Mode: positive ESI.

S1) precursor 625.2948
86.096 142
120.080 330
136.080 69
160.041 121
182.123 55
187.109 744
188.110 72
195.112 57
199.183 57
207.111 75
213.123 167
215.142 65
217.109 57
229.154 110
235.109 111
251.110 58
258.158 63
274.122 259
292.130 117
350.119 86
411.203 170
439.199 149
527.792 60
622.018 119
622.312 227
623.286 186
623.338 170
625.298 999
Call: By mass alone: 86.096 C5H12N+. Commonly read as 86.096 (leucine or isoleucine immonium), though other structures fit. No formula scored well. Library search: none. Eluted at 182 s.

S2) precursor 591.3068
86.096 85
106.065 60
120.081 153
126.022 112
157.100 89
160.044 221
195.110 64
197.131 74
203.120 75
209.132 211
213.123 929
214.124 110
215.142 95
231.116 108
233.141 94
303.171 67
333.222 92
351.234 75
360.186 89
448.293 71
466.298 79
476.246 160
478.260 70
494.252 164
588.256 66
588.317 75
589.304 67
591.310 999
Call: By mass alone: 120.081 C8H10N+, 86.096 C5H12N+. Commonly read as 120.081 (phenylalanine immonium), though other structures fit. No formula scored well. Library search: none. Eluted at 212 s.

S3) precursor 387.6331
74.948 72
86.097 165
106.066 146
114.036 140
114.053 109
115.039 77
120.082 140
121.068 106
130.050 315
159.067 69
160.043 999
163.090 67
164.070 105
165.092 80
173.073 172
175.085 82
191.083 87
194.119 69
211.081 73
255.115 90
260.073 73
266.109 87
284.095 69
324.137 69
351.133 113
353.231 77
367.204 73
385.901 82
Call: By mass alone: 106.066 C7H8N+, 86.097 C5H12N+. Commonly read as 86.097 (leucine or isoleucine immonium), though other structures fit. No formula scored well. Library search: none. Eluted at 215 s.

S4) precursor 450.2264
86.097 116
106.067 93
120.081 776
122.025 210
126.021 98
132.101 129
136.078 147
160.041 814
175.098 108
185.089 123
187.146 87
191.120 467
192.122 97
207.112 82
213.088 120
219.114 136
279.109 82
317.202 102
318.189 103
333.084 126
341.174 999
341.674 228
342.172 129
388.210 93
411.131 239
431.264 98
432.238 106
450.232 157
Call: By mass alone: 120.081 C8H10N+, 86.097 C5H12N+. Commonly read as 120.081 (phenylalanine immonium), though other structures fit. No formula scored well. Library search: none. Eluted at 224 s.

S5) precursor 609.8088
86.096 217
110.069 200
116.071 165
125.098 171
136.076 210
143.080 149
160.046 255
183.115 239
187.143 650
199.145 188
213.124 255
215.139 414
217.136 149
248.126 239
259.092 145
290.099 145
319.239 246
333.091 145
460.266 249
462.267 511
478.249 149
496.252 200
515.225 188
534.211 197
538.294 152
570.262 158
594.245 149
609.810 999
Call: By mass alone: 116.071 C5H10NO2+, 86.096 C5H12N+. Commonly read as 86.096 (leucine or isoleucine immonium), though other structures fit. No formula scored well. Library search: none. Eluted at 224 s.

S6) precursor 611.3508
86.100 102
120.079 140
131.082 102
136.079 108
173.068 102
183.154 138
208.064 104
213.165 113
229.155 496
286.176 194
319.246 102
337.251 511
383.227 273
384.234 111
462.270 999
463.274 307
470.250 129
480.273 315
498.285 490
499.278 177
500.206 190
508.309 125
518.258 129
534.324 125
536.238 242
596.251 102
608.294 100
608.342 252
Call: Ion formula probably C33H47N4O7+. This ion alone may not settle the call. (p = 0.54). Eluted at 252 s.
Fragment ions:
- 518.258 C31H36NO6+ (C2H11N3O lost)
- 508.309 C31H42NO5+ (C2H5N3O2 lost)
- 499.278 C28H39N2O6+ (C5H8N2O lost)
- 498.285 C29H40NO6+ (C4H7N3O lost)
- 470.250 C27H36NO6+ (C6H11N3O lost)
- 383.227 C18H31N4O5+
- 286.176 C13H24N3O4+
- 229.155 C11H21N2O3+
- 213.165 C16H21+
- 131.082 C5H11N2O2+

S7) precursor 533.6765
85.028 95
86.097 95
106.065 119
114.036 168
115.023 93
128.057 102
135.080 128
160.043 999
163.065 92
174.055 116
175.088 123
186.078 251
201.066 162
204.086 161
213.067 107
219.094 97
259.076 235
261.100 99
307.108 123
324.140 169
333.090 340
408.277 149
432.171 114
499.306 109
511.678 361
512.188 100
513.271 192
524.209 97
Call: By mass alone: 106.065 C7H8N+, 86.097 C5H12N+. No formula scored well. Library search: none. Eluted at 260 s.

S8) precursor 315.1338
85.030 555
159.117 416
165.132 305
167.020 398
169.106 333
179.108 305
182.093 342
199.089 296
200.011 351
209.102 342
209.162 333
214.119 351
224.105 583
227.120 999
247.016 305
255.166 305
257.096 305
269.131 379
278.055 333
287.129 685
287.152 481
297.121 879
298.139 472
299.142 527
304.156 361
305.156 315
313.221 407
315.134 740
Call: Ion formula probably C17H19N2O4+. Eluted at 265 s.

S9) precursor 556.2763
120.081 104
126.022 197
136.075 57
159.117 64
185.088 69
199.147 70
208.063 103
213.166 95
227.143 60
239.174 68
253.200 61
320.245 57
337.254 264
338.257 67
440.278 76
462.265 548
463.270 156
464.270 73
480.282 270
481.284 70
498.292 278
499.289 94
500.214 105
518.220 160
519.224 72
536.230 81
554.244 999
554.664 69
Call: Neutral losses: C4H8 to 500.214. By mass alone: 120.081 C8H10N+. No formula scored well. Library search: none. Eluted at 270 s.

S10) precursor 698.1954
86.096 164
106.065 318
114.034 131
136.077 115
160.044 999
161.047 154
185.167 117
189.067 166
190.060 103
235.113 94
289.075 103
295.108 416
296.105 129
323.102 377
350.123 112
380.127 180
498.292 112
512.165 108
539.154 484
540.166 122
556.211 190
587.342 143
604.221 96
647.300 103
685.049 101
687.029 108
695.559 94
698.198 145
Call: By mass alone: 86.096 C5H12N+. Commonly read as 86.096 (leucine or isoleucine immonium), though other structures fit. No formula scored well. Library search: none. Eluted at 316 s.

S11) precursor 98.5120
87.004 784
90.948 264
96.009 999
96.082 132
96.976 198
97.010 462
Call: No formula scored well. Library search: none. Eluted at 359 s.

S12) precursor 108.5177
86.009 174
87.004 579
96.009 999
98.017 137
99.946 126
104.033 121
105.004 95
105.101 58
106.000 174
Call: No formula scored well. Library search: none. Eluted at 374 s.

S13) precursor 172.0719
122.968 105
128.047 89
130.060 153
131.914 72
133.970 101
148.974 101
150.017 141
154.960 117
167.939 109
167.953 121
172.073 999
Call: Ion formula probably C6H10N3O3+. This scan alone may not settle the call. Eluted at 441 s.

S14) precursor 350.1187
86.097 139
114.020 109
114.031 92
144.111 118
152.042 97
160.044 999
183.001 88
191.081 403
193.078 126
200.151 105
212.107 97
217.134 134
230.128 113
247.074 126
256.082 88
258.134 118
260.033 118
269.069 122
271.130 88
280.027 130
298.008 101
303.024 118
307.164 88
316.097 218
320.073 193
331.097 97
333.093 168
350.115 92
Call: Tentatively Ampicillin, CC1(C)SC2C(NC(=O)C(N)c3ccccc3)C(=O)N2C1C(=O)O or a related isomer (C16H19N3O4S, [M+H]+). (p = 0.57). Eluted at 468 s.
Fragment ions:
- 333.093 C16H17N2O4S+ (NH3 lost)
- 320.073 C14H14N3O4S+ (C2H6 lost)
- 247.074 C9H15N2O4S+ (C7H5N lost)
- 230.128 C13H16N3O+ (C3H4O3S lost)
- 217.134 C13H17N2O+ (C3H3NO3S lost)
- 191.081 C10H11N2O2+ (C6H9NO2S lost)
- 160.044 C6H10NO2S+ (C10H10N2O2 lost)
- 144.111 C6H14N3O+
- 114.031 C3H4N3O2+
- 114.020 C4H4NO3+
- 86.097 C5H12N+
Candidates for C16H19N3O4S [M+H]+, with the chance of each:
- 57% Ampicillin, CC1(C)SC2C(NC(=O)C(N)c3ccccc3)C(=O)N2C1C(=O)O
- 43% other

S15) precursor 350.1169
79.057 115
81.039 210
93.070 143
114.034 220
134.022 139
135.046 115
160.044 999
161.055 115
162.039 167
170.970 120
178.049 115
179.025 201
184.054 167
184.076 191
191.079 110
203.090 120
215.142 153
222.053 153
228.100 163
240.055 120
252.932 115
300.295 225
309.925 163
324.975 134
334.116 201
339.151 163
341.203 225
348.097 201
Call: Tentatively Ampicillin, CC1(C)SC2C(NC(=O)C(N)c3ccccc3)C(=O)N2C1C(=O)O or a related isomer (C16H19N3O4S, [M+H]+). (p = 0.57). Eluted at 507 s.
Fragment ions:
- 215.142 C15H19O+ (CHN3O3S lost)
- 203.090 C13H15S+ (C3H5N3O4 lost)
- 191.079 C10H11N2O2+ (C6H9NO2S lost)
- 184.054 C7H10N3OS+ (C9H10O3 lost)
- 178.049 C9H8NO3+ (C7H12N2OS lost)
- 161.055 C5H9N2O4+ (C11H11NS lost)
- 160.044 C6H10NO2S+ (C10H10N2O2 lost)
- 134.022 C7H4NO2+
- 93.070 C7H9+
Candidates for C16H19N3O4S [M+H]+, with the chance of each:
- 57% Ampicillin, CC1(C)SC2C(NC(=O)C(N)c3ccccc3)C(=O)N2C1C(=O)O
- 13% Penicillin T, CC1(C)SC2C(NC(=O)Cc3ccc(N)cc3)C(=O)N2C1C(=O)O
- 8% CC1(C)SC(C2NC(=O)C(c3ccccc3)NC2=O)NC1C(=O)O
- 22% other

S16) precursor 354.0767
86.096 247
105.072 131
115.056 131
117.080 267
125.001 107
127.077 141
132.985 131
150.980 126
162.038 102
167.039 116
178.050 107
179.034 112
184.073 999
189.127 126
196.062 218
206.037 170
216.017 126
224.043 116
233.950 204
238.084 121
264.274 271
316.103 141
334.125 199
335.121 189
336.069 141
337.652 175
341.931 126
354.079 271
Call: By mass alone: 86.096 C5H12N+. Formula candidates: C14H16N3O6S+, score 0.19. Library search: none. Eluted at 591 s.

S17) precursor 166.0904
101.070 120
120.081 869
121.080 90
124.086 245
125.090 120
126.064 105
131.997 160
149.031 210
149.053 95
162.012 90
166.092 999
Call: No formula scored well. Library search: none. Eluted at 601 s.

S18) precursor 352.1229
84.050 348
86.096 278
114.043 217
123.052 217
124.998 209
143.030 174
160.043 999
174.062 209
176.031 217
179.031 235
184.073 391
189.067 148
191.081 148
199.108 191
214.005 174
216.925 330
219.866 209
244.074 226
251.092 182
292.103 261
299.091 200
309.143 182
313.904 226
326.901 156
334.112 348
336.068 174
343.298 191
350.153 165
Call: Neutral losses: H2O to 334.112, C2H4O2 to 292.103. By mass alone: 86.096 C5H12N+. No formula scored well. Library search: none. Eluted at 655 s.

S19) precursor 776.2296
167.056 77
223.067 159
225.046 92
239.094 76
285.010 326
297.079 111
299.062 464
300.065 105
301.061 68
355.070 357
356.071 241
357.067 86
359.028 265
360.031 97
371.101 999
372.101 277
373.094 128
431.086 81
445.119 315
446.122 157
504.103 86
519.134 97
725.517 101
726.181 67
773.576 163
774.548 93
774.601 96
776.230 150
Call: Reads as siloxane background ion. (p = 0.95). Eluted at 764 s.

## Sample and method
Species: Mus musculus
Acquired on: maXis
Preparation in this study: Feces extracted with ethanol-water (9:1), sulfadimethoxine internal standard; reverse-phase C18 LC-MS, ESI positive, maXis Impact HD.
Material: feces
Antibiotics: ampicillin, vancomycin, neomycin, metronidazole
Time: 11 months
Method: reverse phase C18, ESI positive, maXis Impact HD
Genotype: Cd8a knockout
Health: NASH, obesity, HCC,CD8KO, ABX
Strain: C57Bl/6
Treatment: high-fat diet
Extract: ethanol-water (9:1)
Data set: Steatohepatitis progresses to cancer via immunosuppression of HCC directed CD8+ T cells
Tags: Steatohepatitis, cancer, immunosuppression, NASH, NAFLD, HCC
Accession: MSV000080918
